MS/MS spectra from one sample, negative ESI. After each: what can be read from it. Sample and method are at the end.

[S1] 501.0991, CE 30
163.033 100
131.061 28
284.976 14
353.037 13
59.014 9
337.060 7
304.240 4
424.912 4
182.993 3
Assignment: No confident match or formula. The spectrum may be mixed. Observed at 2.0 min.

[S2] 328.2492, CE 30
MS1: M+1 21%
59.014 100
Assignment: Tentative composition C18H34NO4-. A better scan would help confirm this. (p = 0.89). Observed at 2.0 min.

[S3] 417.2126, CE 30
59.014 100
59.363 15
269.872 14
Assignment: The ion is C20H33O9-. A better scan would help confirm this. (p = 0.95) The spectrum may be mixed. Observed at 2.0 min.

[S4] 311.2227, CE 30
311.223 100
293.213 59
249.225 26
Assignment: The ion is C18H31O4-. A better scan would help confirm this. (p = 0.98) The spectrum may be mixed. Observed at 2.0 min.

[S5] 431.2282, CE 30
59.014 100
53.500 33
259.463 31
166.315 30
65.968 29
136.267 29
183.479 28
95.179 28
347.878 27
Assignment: The ion is C21H35O9-. A better scan would help confirm this. Much of the strong signal is not assigned to this ion. The spectrum may be mixed. Observed at 2.0 min.

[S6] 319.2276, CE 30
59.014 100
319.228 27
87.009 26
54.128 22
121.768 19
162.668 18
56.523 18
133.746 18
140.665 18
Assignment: Fragment formulas: 87.009 C3H3O3-, 59.014 C2H3O2-. Ion C20H31O3-, likely [M-H]- of C20H32O3; structure open. (p = 0.87) The spectrum may be mixed. Observed at 2.0 min.

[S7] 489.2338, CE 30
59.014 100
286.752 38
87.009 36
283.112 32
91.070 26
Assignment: Tentative composition C23H37O11-. Another ion of the same compound would help confirm this. (p = 0.77) The spectrum may be mixed. Observed at 2.0 min.

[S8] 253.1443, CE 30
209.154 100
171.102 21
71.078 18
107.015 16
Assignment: Fragments: 209.154 C13H21O2-, 171.102 C9H15O3-. Ion C14H21O4-, likely [M-H]- of C14H22O4; structure open. (p = 0.76) The spectrum may be mixed. Observed at 2.0 min.
Possible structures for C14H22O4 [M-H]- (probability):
- C=C1C(=O)OC(CCCCCCCC)C1C(=O)O (0.26)
- 4-methyl-2-octyl-5-oxo-2H-furan-3-carboxylic acid, CCCCCCCCC1OC(=O)C(C)=C1C(=O)O (0.05)
- other (0.69)

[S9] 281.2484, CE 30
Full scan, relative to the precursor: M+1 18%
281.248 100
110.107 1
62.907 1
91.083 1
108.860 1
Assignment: The ion is C18H33O2-. A better scan would help confirm this. Observed at 2.0 min.

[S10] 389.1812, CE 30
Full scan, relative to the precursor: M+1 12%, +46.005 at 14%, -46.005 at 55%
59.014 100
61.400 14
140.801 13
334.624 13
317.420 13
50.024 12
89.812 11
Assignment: The ion is C18H29O9-. A better scan would help confirm this. (p = 0.96). Observed at 2.0 min.

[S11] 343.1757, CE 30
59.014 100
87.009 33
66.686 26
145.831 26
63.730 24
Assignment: Fragments: 87.009 C3H3O3-, 59.014 C2H3O2-. The ion is C17H27O7-. (p = 0.94) The spectrum may be mixed. Observed at 2.0 min.

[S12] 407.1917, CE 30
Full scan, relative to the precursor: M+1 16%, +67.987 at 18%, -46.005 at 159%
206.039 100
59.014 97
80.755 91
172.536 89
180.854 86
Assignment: Tentative composition C18H31O10-. Much of the strong signal is not assigned to this ion. Observed at 2.0 min.

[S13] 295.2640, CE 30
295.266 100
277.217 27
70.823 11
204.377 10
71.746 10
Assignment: The ion is C19H35O2-. A better scan would help confirm this. The spectrum may be mixed. Observed at 2.0 min.

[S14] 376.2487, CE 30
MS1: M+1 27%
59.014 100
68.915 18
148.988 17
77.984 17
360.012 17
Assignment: Tentative composition C22H34NO4-. A better scan would help confirm this. (p = 0.75). Observed at 2.0 min.

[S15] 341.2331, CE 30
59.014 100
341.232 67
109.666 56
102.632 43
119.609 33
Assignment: The ion is C19H33O5-. A better scan would help confirm this. The spectrum may be mixed. Observed at 2.0 min.

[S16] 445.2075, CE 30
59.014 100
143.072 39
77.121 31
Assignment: Tentative composition C21H33O10-. Another ion of the same compound would help confirm this. (p = 0.76) The spectrum may be mixed. Observed at 2.0 min.

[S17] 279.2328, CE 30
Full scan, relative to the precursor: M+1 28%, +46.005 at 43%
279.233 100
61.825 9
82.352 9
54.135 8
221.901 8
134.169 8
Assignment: The ion is C18H31O2-. Another ion of the same compound would help confirm this. Observed at 2.1 min.

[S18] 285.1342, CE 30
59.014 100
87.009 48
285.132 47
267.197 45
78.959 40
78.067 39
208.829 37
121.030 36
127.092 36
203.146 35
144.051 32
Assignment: The ion is C14H21O6-. A better scan would help confirm this. The spectrum may be mixed. Observed at 2.1 min.

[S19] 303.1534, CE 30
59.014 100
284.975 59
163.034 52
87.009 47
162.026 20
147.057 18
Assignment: Unassigned. The spectrum may be mixed. Observed at 2.1 min.

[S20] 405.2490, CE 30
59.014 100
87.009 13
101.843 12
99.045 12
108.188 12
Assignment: Fragments: 87.009 C3H3O3-, 59.014 C2H3O2-. The ion is C20H37O8-. (p = 0.96) The spectrum may be mixed. Observed at 2.1 min.

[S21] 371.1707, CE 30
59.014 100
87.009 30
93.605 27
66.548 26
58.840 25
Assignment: Peaks explained: 87.009 C3H3O3-, 59.014 C2H3O2-. The ion is C18H27O8-. (p = 0.99) The spectrum may be mixed. Observed at 2.1 min.

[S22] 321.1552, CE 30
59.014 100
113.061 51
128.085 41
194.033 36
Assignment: The ion is C14H25O8-. A better scan would help confirm this. (p = 0.95) The spectrum may be mixed. Observed at 2.1 min.

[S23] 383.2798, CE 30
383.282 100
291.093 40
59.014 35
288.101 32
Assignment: Tentative composition C22H39O5-. The spectrum may be mixed. Observed at 2.1 min.

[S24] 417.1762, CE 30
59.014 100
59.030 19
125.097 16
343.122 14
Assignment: Assigned ions: 125.097 C8H13O-, 59.014 C2H3O2-. Tentative composition C19H29O10-. (p = 0.64) The spectrum may be mixed. Observed at 2.1 min.

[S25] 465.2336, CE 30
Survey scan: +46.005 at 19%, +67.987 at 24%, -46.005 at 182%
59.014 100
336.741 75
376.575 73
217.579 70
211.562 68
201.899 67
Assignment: Tentative composition C21H37O11-. Another ion of the same compound would help confirm this. Much of the strong signal is not assigned to this ion. Observed at 2.1 min.

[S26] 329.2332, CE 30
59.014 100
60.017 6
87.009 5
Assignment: Assigned ions: 87.009 C3H3O3-, 59.014 C2H3O2-. Tentative composition C18H33O5-. (p = 0.57) The spectrum may be mixed. Observed at 2.1 min.

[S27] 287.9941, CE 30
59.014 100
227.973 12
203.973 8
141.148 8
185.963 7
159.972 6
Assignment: Ranked ion formulas (unconfirmed): C8H8N3O5P2- (score 0.25, explains 74%). Neutral losses: C2H4O2 to 227.973. Observed at 2.1 min.

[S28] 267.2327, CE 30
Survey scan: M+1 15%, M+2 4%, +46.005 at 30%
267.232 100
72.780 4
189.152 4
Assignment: Tentative composition C17H31O2-. A better scan would help confirm this. Observed at 2.1 min.

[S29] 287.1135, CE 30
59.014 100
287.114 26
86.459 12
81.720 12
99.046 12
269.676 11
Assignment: The ion is C13H19O7-. (p = 0.95) The spectrum may be mixed. Observed at 2.1 min.

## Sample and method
Sample origin: Caenorhabditis elegans
Mass spectrometer: Thermo Orbitrap ID-X Tribrid
Method: negative mode lipidomics, C18
Time: day 1 adult
Genotype: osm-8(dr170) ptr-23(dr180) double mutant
Medium: NGM plates with OP50, 51 mM NaCl
Material: whole worms (day 1 adults)
This injection: sample source: C.Elegans tissue
Title: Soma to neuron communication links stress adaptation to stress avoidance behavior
